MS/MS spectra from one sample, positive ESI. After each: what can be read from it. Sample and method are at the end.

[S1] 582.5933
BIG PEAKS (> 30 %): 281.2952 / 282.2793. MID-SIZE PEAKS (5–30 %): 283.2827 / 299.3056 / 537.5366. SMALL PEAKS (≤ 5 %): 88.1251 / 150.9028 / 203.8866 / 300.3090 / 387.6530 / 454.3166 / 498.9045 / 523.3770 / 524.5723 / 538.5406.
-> Likely N-[2-(hexadecanoylamino)ethyl]octadecanamide, CCCCCCCCCCCCCCCCCC(=O)NCCNC(=O)CCCCCCCCCCCCCCC or a close isomer (C36H72N2O2, [M+NH4]+). Estimated probability 0.71. Retention 6.8 min.
Fragment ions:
  537.5366 C34H69N2O2+ loss of C2H7N
  299.3056 C18H39N2O+
  282.2793 C18H36NO+
  281.2952 C18H37N2+
Possible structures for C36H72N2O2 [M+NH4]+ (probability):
  71% N-[2-(hexadecanoylamino)ethyl]octadecanamide, CCCCCCCCCCCCCCCCCC(=O)NCCNC(=O)CCCCCCCCCCCCCCC
  29% not listed

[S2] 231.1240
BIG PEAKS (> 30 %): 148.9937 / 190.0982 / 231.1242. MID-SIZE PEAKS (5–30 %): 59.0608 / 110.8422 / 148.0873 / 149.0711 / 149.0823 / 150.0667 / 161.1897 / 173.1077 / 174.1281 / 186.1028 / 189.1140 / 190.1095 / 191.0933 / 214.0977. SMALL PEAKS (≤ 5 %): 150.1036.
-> Best ion formula, uncertain: C12H15N4O+. The call may need more than this one scan. Retention 6.8 min.

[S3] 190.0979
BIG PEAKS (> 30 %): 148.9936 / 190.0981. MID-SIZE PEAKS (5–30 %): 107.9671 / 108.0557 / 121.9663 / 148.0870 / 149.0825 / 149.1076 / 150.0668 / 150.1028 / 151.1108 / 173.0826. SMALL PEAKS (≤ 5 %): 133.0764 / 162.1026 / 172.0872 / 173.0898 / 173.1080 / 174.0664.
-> Best ion formula, uncertain: C10H12N3O+. Another ion of the same compound would help confirm this. Retention 6.8 min.

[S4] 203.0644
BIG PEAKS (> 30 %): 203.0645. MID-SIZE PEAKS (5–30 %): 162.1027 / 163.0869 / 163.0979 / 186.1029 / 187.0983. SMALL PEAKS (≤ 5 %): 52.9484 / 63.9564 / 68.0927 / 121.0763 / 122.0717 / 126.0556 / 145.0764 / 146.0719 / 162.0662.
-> Low-mass fragments fit 145.0764 C9H9N2+. No formula scored well. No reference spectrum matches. Retention 6.7 min.

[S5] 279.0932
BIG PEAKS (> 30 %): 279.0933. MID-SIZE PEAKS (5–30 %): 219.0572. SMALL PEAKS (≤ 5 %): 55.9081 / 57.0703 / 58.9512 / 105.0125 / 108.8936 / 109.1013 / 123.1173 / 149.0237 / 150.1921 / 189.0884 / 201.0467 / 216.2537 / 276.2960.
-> Best ion formula, uncertain: C18H16OP+. Retention 6.7 min.

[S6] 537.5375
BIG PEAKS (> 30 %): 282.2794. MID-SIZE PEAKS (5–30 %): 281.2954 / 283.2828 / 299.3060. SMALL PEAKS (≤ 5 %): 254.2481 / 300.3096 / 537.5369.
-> Tentatively N-[2-(hexadecanoylamino)ethyl]hexadecanamide, CCCCCCCCCCCCCCCC(=O)NCCNC(=O)CCCCCCCCCCCCCCC or a related isomer (C34H68N2O2, [M+H]+). Estimated probability 0.68. Retention 6.9 min.
Fragment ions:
  537.5369 precursor
  299.3060 C18H39N2O+
  282.2794 C18H36NO+
  281.2954 C18H37N2+
Possible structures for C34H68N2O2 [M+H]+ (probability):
  68% N-[2-(hexadecanoylamino)ethyl]hexadecanamide, CCCCCCCCCCCCCCCC(=O)NCCNC(=O)CCCCCCCCCCCCCCC
  32% not listed

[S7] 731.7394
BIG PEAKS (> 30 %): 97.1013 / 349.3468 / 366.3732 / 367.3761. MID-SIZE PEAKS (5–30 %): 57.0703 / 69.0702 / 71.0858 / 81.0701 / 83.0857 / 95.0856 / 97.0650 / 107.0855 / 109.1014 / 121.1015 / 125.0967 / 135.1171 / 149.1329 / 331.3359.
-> Tentatively the lipid FA 24:1 amide (C24H47NO, [2M+H]+). Another ion of the same compound would help confirm this. Estimated probability 0.86. Retention 6.6 min.
Fragment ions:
  366.3732 C24H48NO+
  349.3468 C24H45O+
  331.3359 C24H43+
  149.1329 C11H17+
  135.1171 C10H15+
  125.0967 C8H13O+
  121.1015 C9H13+
  109.1014 C8H13+
  107.0855 C8H11+
  97.1013 C7H13+
  97.0650 C6H9O+
  95.0856 C7H11+
  83.0857 C6H11+
  81.0701 C6H9+
  71.0858 C5H11+
  69.0702 C5H9+
  57.0703 C4H9+

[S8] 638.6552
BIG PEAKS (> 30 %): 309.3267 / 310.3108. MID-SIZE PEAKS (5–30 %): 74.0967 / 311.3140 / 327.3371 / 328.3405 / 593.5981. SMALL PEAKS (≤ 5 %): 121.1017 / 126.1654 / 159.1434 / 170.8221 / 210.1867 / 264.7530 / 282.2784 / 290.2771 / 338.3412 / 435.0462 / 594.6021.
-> Low-mass fragments fit 74.0967 C4H12N+. Tentative formulas, best first: C40H84N3O2+ 0.13. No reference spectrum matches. Retention 6.9 min.

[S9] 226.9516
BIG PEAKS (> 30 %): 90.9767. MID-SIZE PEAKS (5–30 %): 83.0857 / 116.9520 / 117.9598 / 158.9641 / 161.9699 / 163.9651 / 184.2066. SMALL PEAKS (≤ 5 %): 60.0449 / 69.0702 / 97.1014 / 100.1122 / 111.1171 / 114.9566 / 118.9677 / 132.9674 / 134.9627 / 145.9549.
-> Likely inorganic or metal-containing ion. Estimated probability 0.65. Retention 6.9 min.

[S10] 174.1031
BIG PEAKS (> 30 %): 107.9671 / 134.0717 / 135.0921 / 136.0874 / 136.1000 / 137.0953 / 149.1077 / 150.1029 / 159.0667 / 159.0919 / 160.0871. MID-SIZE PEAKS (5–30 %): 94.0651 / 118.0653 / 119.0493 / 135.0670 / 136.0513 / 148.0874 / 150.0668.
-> Best ion formula, uncertain: C10H12N3+. A better scan would help confirm this. Retention 6.9 min.

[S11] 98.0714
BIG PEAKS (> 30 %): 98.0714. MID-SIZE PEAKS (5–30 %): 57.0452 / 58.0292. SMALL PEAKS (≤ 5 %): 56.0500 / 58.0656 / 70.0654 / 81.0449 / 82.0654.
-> The ion is C4H8N3+. Retention 6.7 min.

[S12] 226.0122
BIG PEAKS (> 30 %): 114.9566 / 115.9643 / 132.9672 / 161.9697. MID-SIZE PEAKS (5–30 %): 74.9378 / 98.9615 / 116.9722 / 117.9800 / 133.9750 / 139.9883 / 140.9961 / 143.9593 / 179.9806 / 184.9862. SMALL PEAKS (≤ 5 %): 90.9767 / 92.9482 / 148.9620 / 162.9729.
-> Likely inorganic or metal-containing ion. Estimated probability 0.80. Retention 6.5 min.

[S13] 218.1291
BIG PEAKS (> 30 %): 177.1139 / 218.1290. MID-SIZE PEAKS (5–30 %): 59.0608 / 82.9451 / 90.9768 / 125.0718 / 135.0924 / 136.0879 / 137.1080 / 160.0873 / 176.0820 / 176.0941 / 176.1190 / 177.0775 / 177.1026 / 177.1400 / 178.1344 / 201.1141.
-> Mass differences fit C2H2O to 176.1190, C3H6 to 176.0820. Low-mass fragments fit 160.0873 C9H10N3+, 137.1080 C8H13N2+, 135.0924 C8H11N2+, 59.0608 C2H7N2+. No formula scored well. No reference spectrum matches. Retention 7.0 min.

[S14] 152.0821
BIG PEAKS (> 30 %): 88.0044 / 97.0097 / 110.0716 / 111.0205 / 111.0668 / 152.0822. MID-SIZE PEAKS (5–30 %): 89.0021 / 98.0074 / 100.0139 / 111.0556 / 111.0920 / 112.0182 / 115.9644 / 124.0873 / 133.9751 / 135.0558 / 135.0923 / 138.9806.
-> Best ion formula, uncertain: C7H10N3O+. Retention 7.0 min.

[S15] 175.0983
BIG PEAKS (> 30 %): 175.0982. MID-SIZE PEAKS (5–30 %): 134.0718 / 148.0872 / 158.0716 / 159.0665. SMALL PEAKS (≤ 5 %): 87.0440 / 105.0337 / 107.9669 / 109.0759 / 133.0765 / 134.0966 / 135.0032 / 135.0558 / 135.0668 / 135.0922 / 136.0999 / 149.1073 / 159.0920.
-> Best ion formula, uncertain: C9H11N4+. Estimated probability 0.70. Retention 6.8 min.
Fragment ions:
  175.0982 precursor
  159.0665 C8H7N4+ loss of CH4
  158.0716 C9H8N3+ loss of NH3
  148.0872 C8H10N3+ loss of HCN
  135.0922 C8H11N2+ loss of CN2
  135.0668 C6H7N4+ loss of C3H4
  134.0718 C7H8N3+ loss of C2H3N
  133.0765 C8H9N2+ loss of CH2N2
  109.0759 C6H9N2+ loss of C3H2N2

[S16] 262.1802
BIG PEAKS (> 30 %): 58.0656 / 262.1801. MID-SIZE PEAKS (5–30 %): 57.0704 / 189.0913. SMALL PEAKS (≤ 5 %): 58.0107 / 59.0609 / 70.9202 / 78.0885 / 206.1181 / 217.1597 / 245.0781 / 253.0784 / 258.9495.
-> The ion is C16H24NO2+. A better scan would help confirm this. Estimated probability 0.93. Retention 6.9 min.
Fragment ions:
  262.1801 precursor
  217.1597 C15H21O+ loss of CH3NO
  206.1181 C12H16NO2+ loss of C4H8
  189.0913 C12H13O2+ loss of C4H11N
  58.0656 C3H8N+
  57.0704 C4H9+
Possible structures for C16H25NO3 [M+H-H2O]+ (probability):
  23% Axomadol, COc1cccc(C2(O)CC(O)CCC2CN(C)C)c1
  77% not listed

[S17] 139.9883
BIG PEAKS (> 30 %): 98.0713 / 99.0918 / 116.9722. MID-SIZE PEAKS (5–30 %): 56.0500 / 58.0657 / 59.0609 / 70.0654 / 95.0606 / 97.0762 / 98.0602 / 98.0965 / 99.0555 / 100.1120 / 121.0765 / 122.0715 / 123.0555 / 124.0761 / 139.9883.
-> No formula scored well. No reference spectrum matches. Retention 6.6 min.

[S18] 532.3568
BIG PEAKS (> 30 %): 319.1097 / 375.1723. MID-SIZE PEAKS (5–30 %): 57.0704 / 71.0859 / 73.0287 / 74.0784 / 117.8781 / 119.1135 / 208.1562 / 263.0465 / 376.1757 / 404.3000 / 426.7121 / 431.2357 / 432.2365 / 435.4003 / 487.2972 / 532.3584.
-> Low-mass fragments fit 73.0287 C3H5O2+, 71.0859 C5H11+, 57.0704 C4H9+. No formula scored well. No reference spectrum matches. Retention 6.8 min.

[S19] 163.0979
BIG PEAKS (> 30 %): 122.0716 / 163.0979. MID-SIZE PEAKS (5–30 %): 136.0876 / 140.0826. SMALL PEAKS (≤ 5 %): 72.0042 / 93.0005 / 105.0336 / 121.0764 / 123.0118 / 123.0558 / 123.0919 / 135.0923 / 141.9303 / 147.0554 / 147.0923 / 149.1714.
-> The ion is C8H11N4+. A better scan would help confirm this. Estimated probability 0.98. Retention 6.5 min.
Fragment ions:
  163.0979 precursor
  136.0876 C7H10N3+ loss of HCN
  123.0919 C7H11N2+ loss of CN2
  122.0716 C6H8N3+ loss of C2H3N
  121.0764 C7H9N2+ loss of CH2N2

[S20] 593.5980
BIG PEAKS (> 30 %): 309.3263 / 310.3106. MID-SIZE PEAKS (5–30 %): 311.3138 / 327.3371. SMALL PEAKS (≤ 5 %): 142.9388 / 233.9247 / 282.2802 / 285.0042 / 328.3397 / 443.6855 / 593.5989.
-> Likely CCCCCCCCCCCCCCCCCC(=O)NCCNC(=O)CCCCCCCCCCCCCCCCC or a close isomer (C38H76N2O2, [M+H]+). Estimated probability 0.75. Retention 6.7 min.
Fragment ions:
  593.5989 precursor
  327.3371 C20H43N2O+
  310.3106 C20H40NO+
  309.3263 C20H41N2+
Possible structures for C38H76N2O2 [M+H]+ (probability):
  75% CCCCCCCCCCCCCCCCCC(=O)NCCNC(=O)CCCCCCCCCCCCCCCCC
  25% not listed

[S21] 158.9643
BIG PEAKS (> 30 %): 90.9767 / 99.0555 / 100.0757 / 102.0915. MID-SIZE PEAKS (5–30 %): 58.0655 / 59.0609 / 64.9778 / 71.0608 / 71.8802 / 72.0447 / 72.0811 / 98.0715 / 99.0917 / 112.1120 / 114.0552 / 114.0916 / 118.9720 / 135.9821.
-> No formula scored well. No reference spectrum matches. Retention 6.8 min.

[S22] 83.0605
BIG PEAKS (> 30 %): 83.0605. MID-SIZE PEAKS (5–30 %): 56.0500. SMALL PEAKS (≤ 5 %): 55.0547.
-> Ion C4H7N2+, likely [M+H]+ of C4H6N2; structure open. Estimated probability 0.93. Retention 6.9 min.
Fragment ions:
  83.0605 precursor
  56.0500 C3H6N+ loss of HCN
Possible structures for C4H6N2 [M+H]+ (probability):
  19% Fomepizole, Cc1cn[nH]c1
  5% 4-methylimidazole, Cc1cnc[nH]1
  4% N-methylpyrazole, Cn1cccn1
  3% 5-methyl-1H-pyrazole, Cc1ccn[nH]1
  3% 1-Methylimidazole, Cn1ccnc1
  66% not listed

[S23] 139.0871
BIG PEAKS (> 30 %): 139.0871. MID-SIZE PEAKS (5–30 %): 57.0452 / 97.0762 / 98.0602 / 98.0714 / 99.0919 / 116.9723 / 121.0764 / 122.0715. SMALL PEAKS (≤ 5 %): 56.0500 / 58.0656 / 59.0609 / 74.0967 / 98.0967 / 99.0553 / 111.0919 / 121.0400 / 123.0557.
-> Best ion formula, uncertain: C7H11N2O+. Estimated probability 0.81. Retention 6.9 min.
Fragment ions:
  139.0871 precursor
  123.0557 C6H7N2O+ loss of CH4
  121.0764 C7H9N2+ loss of H2O
  111.0919 C6H11N2+ loss of CO
  99.0553 C4H7N2O+ loss of C3H4
  98.0602 C5H8NO+ loss of C2H3N
  97.0762 C5H9N2+ loss of C2H2O
  59.0609 C2H7N2+ loss of C5H4O
  58.0656 C3H8N+ loss of C4H3NO
  57.0452 C2H5N2+ loss of C5H6O
  56.0500 C3H6N+ loss of C4H5NO

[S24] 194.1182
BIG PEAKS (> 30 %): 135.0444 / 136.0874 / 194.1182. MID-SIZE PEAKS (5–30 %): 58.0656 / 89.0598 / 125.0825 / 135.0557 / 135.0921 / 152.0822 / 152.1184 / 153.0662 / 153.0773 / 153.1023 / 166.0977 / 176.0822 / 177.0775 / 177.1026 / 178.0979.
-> Best ion formula, uncertain: C11H16NO2+. A better scan would help confirm this. Retention 6.8 min.

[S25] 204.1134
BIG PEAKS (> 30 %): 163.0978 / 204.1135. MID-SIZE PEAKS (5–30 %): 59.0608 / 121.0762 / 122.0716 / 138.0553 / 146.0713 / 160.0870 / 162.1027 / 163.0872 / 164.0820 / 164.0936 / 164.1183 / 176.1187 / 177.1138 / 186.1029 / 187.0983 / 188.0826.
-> Best ion formula, uncertain: C11H14N3O+. The call may need more than this one scan. Estimated probability 0.71. Retention 6.8 min.
Fragment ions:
  204.1135 precursor
  188.0826 C10H10N3O+ loss of CH4
  186.1029 C11H12N3+ loss of H2O
  176.1187 C10H14N3+ loss of CO
  164.0820 C8H10N3O+ loss of C3H4
  163.0872 C9H11N2O+ loss of C2H3N
  162.1027 C9H12N3+ loss of C2H2O
  160.0870 C9H10N3+ loss of C2H4O
  146.0713 C8H8N3+ loss of C3H6O
  122.0716 C6H8N3+ loss of C5H6O
  121.0762 C7H9N2+ loss of C4H5NO
  59.0608 C2H7N2+ loss of C9H7NO

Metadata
Source: Mus musculus
Instrument: Q Exactive
Time: 10 weeks
Material: blood plasma
Data set: 2018 Mouse intermittent hypoxia (IH) - Blood plasma
